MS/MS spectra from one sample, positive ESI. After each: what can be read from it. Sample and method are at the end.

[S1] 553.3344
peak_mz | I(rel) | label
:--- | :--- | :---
200.1543 | 26.6 | 
228.1485 | 6.8 | 
229.1679 | 100.0 | C10H21N4O2+
230.1709 | 11.7 | 
263.1515 | 4.3 | 
326.2156 | 87.0 | 
327.2185 | 14.6 | 
360.1994 | 5.2 | 
Annotation: Ion C26H45N6O7+, likely [M+H]+ of C26H44N6O7; structure open. A better scan would help confirm this. Eluted at 3.1 min.
Structure candidates for C26H44N6O7 [M+H]+, most likely first: CCC(C)C(NC(=O)C(N)CC(N)=O)C(=O)N1CCCC1C(=O)N1CCCC1C(=O)NC(CC(C)C)C(=O)O, p=6%; CC(C)CC(NC(=O)C1CCCN1C(=O)C1CCCN1C(=O)C(NC(=O)C(N)CCC(N)=O)C(C)C)C(=O)O (in silico), p=5%; CCC(C)C(NC(=O)C1CCCN1C(=O)C1CCCN1C(=O)C(NC(=O)C(N)CC(N)=O)C(C)CC)C(=O)O (in silico), p=3%; none of these, p=86%

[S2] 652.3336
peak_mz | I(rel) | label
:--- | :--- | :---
136.0974 | 7.4 | C5H14NO3+
155.0993 | 4.3 | 
171.0934 | 5.5 | C11H11N2+
183.1647 | 10.1 | 
211.1595 | 21.6 | 
212.1589 | 4.6 | 
226.1336 | 5.2 | 
229.1694 | 5.6 | 
233.1424 | 19.9 | 
261.1355 | 9.8 | 
279.1451 | 100.0 | 
280.1489 | 19.9 | 
374.2121 | 8.3 | 
442.1986 | 5.9 | 
Annotation: Ion C34H46N5O8+, likely [M+H]+ of C34H45N5O8; structure open. A better scan would help confirm this. Eluted at 3.2 min.
Structure candidates for C34H45N5O8 [M+H]+, most likely first: CC(C)CC(N)C(=O)N1CCCC1C(=O)NC(Cc1ccc(O)cc1)C(=O)N1CCCC1C(=O)NC(Cc1ccc(O)cc1)C(=O)O, p=20%; CCC(C)C(N)C(=O)N1CCCC1C(=O)NC(Cc1ccc(O)cc1)C(=O)N1CCCC1C(=O)NC(Cc1ccc(O)cc1)C(=O)O (in silico), p=4%; none of these, p=76%

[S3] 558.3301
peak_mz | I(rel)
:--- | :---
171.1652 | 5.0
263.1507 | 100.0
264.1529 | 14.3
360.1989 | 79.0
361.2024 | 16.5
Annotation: Likely CC(C)C(N)C(=O)NC(C(=O)N1CCCC1C(=O)N1CCCC1C(=O)NC(Cc1ccccc1)C(=O)O)C(C)C or a close isomer (C29H43N5O6, [M+H]+). A better scan would help confirm this. Eluted at 3.3 min.
Structure candidates for C29H43N5O6 [M+H]+, most likely first: CC(C)C(N)C(=O)NC(C(=O)N1CCCC1C(=O)N1CCCC1C(=O)NC(Cc1ccccc1)C(=O)O)C(C)C, p=70%; none of these, p=30%

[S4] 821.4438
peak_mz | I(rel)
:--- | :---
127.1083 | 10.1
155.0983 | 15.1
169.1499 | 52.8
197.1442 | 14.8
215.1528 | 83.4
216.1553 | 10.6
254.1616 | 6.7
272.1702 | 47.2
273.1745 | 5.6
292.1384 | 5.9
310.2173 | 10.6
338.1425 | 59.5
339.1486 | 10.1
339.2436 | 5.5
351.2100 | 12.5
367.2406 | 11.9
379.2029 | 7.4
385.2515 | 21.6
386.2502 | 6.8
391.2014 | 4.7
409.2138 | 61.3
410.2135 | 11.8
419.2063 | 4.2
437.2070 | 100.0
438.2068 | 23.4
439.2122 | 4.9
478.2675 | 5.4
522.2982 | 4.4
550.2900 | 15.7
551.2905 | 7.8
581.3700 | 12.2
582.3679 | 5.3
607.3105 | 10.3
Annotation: Ion C38H61N8O12+, likely [M+H]+ of C38H60N8O12; structure open. A better scan would help confirm this. Eluted at 3.4 min.
Structure candidates for C38H60N8O12 [M+H]+, most likely first: CC(C)CC(NC(=O)C(NC(=O)C1CCCN1C(=O)C(CCC(=O)O)NC(=O)C1CCC(=O)N1)C(C)C)C(=O)NCC(=O)N1CCCC1C(=O)NC(C(=O)O)C(C)C (in silico), p=16%; none of these, p=84%

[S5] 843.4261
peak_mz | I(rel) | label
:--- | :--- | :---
169.1484 | 2.4 | 
171.0934 | 2.9 | C11H11N2+
197.1412 | 2.5 | C9H17N4O+
215.1512 | 11.3 | 
272.1654 | 2.5 | 
284.1670 | 1.8 | 
338.1452 | 4.6 | 
373.2140 | 2.6 | 
385.2515 | 3.5 | 
407.2332 | 3.8 | 
408.2357 | 1.7 | 
409.2166 | 4.3 | 
410.2115 | 1.9 | 
430.2079 | 1.7 | 
437.2088 | 7.3 | 
438.2047 | 3.1 | 
504.2797 | 16.7 | 
505.2822 | 2.4 | 
544.2777 | 1.7 | 
550.2891 | 3.1 | 
581.3699 | 1.8 | 
603.3481 | 20.5 | 
604.3531 | 5.7 | 
605.3530 | 1.6 | 
647.3058 | 3.3 | 
744.3569 | 14.6 | 
745.3572 | 8.1 | 
843.4242 | 100.0 | C38H60N8NaO12+ (precursor)
Annotation: Ion C38H60N8NaO12+, likely [M+Na]+ of C38H60N8O12; structure open. Another ion of the same compound would help confirm this. Eluted at 3.5 min.

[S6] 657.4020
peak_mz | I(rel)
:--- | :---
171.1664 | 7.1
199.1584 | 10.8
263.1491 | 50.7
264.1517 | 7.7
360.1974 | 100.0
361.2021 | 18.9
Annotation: Likely CC(C)C(N)C(=O)NC(C(=O)NC(C(=O)N1CCCC1C(=O)N1CCCC1C(=O)NC(Cc1ccccc1)C(=O)O)C(C)C)C(C)C or a close isomer (C34H52N6O7, [M+H]+). Eluted at 3.6 min.
Structure candidates for C34H52N6O7 [M+H]+, most likely first: CC(C)C(N)C(=O)NC(C(=O)NC(C(=O)N1CCCC1C(=O)N1CCCC1C(=O)NC(Cc1ccccc1)C(=O)O)C(C)C)C(C)C, p=76%; none of these, p=24%

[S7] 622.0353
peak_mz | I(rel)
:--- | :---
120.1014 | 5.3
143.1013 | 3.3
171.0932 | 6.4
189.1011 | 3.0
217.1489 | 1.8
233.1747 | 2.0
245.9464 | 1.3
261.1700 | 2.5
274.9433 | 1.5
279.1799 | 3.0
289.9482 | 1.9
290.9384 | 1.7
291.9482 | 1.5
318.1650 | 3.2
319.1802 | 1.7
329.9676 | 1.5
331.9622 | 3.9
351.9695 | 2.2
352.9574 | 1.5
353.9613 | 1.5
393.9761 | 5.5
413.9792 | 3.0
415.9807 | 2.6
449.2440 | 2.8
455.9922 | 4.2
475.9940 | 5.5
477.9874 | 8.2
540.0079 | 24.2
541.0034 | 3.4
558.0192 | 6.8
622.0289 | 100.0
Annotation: Likely inorganic or metal-containing ion. A better scan would help confirm this. Eluted at 3.7 min.

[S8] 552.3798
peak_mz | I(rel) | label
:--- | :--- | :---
183.1655 | 20.2 | 
211.1594 | 42.7 | 
212.1617 | 4.5 | 
229.1687 | 100.0 | 
230.1713 | 11.8 | 
324.2369 | 6.6 | C15H34NO6+
Annotation: Ion C28H50N5O6+, likely [M+H]+ of C28H49N5O6; structure open. A better scan would help confirm this. Eluted at 3.9 min.
Structure candidates for C28H49N5O6 [M+H]+, most likely first: CCC(C)C(N)C(=O)N1CCCC1C(=O)NC(C(=O)N1CCCC1C(=O)NC(C(=O)O)C(C)CC)C(C)CC (in silico), p=13%; CC(C)CC(N)C(=O)N1CCCC1C(=O)NC(CC(C)C)C(=O)N1CCCC1C(=O)NC(CC(C)C)C(=O)O, p=4%; none of these, p=83%

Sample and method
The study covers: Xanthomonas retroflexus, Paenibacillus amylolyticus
Acquired on: microTOF LC
Time: 48 h
Extract: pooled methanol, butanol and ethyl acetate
Medium: 50% tryptic soy agar
Data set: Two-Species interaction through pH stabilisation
